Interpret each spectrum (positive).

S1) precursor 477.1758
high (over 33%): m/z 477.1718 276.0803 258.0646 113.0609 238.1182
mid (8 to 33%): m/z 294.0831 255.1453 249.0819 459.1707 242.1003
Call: Formula: undetermined. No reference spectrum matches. RT 2.1 min.

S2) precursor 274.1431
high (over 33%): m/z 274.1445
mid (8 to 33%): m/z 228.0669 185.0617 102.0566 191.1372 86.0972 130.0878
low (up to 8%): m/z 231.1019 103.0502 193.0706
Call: Ion formula probably C16H20NO3+. This scan alone may not settle the call. RT 2.2 min.

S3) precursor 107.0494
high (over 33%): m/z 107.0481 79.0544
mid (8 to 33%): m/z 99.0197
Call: Losses from the precursor: CO to 79.0544. Ion formula probably C7H7O+. May be an in-source fragment. (p = 0.87). RT 1.2 min.

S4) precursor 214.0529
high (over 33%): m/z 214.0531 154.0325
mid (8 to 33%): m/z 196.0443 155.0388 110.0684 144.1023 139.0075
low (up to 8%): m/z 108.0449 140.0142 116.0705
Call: Losses from the precursor: C2H4O2 to 154.0325. Ion formula probably C9H12NO3S+. (p = 0.56). RT 2.4 min.

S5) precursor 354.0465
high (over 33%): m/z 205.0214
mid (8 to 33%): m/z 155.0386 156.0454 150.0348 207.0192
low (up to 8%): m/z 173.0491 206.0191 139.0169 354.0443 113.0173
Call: Tentatively Famotidine sulfoxide, NC(N)=Nc1nc(CS(=O)CCC(N)=NS(N)(=O)=O)cs1 (C8H15N7O3S3, [M+H]+). (p = 0.70). RT 1.0 min.
Structure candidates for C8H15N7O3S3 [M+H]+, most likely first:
Famotidine sulfoxide, NC(N)=Nc1nc(CS(=O)CCC(N)=NS(N)(=O)=O)cs1 70%
something else 30%

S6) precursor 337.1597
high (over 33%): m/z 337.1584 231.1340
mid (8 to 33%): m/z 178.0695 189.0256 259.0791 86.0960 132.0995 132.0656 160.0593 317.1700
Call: By mass alone: 132.0656 C5H10NO3+, 86.0960 C5H12N+. Often a marker: 86.0960 (leucine or isoleucine immonium); isomers are possible. Formula: undetermined. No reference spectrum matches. RT 2.2 min.

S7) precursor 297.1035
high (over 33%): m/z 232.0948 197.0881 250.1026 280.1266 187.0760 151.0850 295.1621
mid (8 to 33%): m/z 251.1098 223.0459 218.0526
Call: Formula: undetermined. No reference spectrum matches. RT 1.3 min.

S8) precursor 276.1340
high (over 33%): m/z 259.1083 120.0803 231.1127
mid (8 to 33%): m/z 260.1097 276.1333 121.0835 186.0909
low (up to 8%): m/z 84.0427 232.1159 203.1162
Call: Losses from the precursor: CH3NO to 231.1127. Composition C14H18N3O3+; not identified further. Class: Carboxylic acids and derivatives. (p = 1.00). RT 2.5 min.
Structure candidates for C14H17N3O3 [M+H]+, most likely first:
Cyclo(S-Phe-S-Gln), NC(=O)CCC1NC(=O)C(Cc2ccccc2)NC1=O 30%
something else 70%

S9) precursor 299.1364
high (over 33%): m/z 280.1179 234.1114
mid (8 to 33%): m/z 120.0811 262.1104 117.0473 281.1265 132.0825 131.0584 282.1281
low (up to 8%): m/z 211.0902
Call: Losses from the precursor: H2O to 281.1265. By mass alone: 120.0811 C8H10N+. Often a marker: 120.0811 (phenylalanine immonium); isomers are possible. Formula candidates: C10H24N2O6P+, score 0.13. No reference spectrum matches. RT 1.8 min.

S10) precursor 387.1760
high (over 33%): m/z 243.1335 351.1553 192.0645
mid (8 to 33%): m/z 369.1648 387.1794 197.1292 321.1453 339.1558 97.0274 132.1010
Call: Losses from the precursor: H2O to 369.1648, 2 H2O to 351.1553. Ion formula probably C17H27N2O8+. (p = 0.64). RT 2.6 min.

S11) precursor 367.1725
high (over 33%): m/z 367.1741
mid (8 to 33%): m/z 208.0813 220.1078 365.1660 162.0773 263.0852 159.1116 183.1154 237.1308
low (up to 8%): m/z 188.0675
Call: Formula: undetermined. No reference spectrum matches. RT 2.1 min.

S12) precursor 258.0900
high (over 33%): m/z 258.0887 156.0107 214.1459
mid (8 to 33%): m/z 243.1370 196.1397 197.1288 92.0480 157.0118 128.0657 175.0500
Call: Formula: undetermined. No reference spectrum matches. RT 1.7 min.

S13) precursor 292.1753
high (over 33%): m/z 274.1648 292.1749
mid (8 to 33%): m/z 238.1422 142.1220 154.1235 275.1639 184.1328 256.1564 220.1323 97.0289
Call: Losses from the precursor: H2O to 274.1648, 3 H2O to 238.1422. Formula candidates: C13H26NO6+, score 0.94. The first would be C13H25NO6 as [M+H]+. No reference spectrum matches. RT 2.6 min.

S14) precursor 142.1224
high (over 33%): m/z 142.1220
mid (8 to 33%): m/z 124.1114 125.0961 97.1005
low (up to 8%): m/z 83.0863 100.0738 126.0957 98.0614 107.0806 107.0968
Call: Losses from the precursor: NH3 to 125.0961, H2O to 124.1114, CH3NO to 97.1005. Composition C8H16NO+; not identified further. (p = 1.00). RT 2.4 min.
Structure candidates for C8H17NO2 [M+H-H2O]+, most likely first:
Pregabalin, CC(C)CC(CN)CC(=O)O 30%
something else 70%

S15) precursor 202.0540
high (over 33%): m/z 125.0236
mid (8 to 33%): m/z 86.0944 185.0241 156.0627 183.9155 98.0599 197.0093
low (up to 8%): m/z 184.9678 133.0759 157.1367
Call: Composition C8H12NO3S+; not identified further. This scan alone may not settle the call. (p = 0.93). RT 1.5 min.

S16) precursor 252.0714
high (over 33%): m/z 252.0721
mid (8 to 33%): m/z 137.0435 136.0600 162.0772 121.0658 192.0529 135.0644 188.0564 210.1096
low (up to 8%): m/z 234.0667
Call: Ion formula probably C9H10N5O4+. This scan alone may not settle the call. RT 0.9 min.

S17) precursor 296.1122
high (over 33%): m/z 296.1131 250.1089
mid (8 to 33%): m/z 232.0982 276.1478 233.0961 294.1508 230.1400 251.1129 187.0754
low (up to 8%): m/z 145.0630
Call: Ion formula probably C14H18NO6+. RT 0.9 min.

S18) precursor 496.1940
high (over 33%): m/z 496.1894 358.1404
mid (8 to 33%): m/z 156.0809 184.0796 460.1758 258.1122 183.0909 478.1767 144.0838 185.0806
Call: By mass alone: 156.0809 C11H10N+. Formula: undetermined. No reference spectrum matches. RT 2.5 min.

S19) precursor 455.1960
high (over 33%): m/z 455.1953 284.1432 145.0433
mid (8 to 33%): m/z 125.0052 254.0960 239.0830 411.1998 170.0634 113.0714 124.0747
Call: Ion formula probably C20H31N4O6S+. (p = 0.68). RT 2.6 min.

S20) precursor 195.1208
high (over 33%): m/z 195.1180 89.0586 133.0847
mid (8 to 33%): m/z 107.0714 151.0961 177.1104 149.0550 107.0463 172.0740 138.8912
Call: Formula: undetermined. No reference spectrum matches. RT 2.2 min.

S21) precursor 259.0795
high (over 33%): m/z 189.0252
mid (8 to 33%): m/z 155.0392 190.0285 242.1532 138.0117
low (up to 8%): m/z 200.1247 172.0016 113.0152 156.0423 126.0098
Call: Likely N=C(N)CCSCc1csc(N=C(N)N)n1 (C8H14N6S2, [M+H]+). Class: Azoles. (p = 0.70). RT 2.3 min.
Structure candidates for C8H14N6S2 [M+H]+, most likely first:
N=C(N)CCSCc1csc(N=C(N)N)n1 70%
something else 30%

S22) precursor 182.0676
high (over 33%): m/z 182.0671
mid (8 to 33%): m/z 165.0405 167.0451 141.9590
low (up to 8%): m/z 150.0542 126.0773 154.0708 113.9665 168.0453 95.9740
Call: Losses from the precursor: NH3 to 165.0405. By mass alone: 165.0405 C6H5N4O2+. Formula: undetermined. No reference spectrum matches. RT 1.2 min.

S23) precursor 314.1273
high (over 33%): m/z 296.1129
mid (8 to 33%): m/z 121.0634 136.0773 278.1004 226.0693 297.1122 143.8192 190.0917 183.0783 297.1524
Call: Formula: undetermined. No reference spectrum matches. RT 0.8 min.

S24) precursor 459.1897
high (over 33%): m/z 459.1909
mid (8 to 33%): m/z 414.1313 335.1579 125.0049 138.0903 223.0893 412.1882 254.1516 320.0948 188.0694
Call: Losses from the precursor: C2H7N to 414.1313. Formula: undetermined. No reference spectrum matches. RT 2.4 min.

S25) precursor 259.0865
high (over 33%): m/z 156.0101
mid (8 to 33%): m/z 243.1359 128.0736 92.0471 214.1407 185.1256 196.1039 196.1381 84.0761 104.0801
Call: Formula: undetermined. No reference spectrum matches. RT 1.9 min.

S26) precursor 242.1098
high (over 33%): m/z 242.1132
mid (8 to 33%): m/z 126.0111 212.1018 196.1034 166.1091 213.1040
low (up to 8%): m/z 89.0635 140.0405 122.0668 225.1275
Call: Losses from the precursor: CH2O2 to 196.1034. Formula: undetermined. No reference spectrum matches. RT 0.9 min.

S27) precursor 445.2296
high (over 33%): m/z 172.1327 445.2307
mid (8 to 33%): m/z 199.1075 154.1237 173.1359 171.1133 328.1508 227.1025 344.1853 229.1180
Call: By mass alone: 172.1327 C9H18NO2+. Formula: undetermined. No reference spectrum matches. RT 2.4 min.

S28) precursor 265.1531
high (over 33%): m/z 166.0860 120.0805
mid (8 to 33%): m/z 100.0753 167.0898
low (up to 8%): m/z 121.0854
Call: [M+H]+ of C14H20N2O3; a weak lead is 2-(5-aminopentanoylamino)-3-phenylpropanoic acid, NCCCCC(=O)NC(Cc1ccccc1)C(=O)O or something close to it. (p = 0.52). RT 1.2 min.
Structure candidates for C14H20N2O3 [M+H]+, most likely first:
2-(5-aminopentanoylamino)-3-phenylpropanoic acid, NCCCCC(=O)NC(Cc1ccccc1)C(=O)O 24%
2-(4-aminopentanoylamino)-3-phenylpropanoic acid, CC(N)CCC(=O)NC(Cc1ccccc1)C(=O)O 11%
2-[(4-amino-2-methylbutanoyl)amino]-3-phenylpropanoic acid, CC(CCN)C(=O)NC(Cc1ccccc1)C(=O)O 4%
something else 61%

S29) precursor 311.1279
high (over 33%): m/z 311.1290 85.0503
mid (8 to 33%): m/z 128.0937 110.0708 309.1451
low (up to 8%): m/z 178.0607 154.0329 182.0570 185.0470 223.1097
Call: By mass alone: 110.0708 C5H8N3+. Often a marker: 110.0708 (histidine immonium); isomers are possible. Formula: undetermined. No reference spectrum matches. RT 2.5 min.

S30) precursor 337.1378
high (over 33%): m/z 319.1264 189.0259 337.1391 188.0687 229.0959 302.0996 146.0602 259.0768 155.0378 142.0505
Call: Losses from the precursor: H2O to 319.1264, H2O + NH3 to 302.0996. Formula: undetermined. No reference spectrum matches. RT 2.4 min.

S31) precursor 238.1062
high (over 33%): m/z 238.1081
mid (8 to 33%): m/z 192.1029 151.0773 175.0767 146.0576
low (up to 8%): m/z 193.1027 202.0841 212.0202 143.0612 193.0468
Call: Losses from the precursor: 2 H2O to 202.0841. Formula: undetermined. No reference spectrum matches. RT 1.0 min.

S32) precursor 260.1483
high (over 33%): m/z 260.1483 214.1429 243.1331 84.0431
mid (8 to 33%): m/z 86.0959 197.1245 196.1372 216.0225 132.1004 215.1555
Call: Losses from the precursor: CH2O2 to 214.1429. Composition C12H22NO5+; not identified further. This scan alone may not settle the call. RT 2.1 min.

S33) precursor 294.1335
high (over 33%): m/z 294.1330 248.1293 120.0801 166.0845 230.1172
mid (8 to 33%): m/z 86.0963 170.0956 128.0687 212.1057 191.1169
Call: Losses from the precursor: CH2O2 + H2O to 230.1172. C15H20NO5+; most likely C15H19NO5 as [M+H]+. No structure assigned. RT 2.5 min.

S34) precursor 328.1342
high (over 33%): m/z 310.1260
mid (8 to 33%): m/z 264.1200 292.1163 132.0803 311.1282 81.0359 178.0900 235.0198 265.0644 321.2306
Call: By mass alone: 132.0803 C9H10N+. Formula: undetermined. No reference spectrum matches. RT 1.6 min.

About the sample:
Organism or sample type: Homo sapiens
Instrument: maXis impact HD
Preparation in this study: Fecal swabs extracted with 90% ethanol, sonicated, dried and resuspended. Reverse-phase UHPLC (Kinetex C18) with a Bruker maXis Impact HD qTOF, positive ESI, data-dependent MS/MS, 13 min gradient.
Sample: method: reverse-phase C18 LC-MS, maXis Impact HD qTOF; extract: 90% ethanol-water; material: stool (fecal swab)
Dataset: American Gut Phase 1 - Metabolomics
Keywords: human, stool, fecal, metabolome
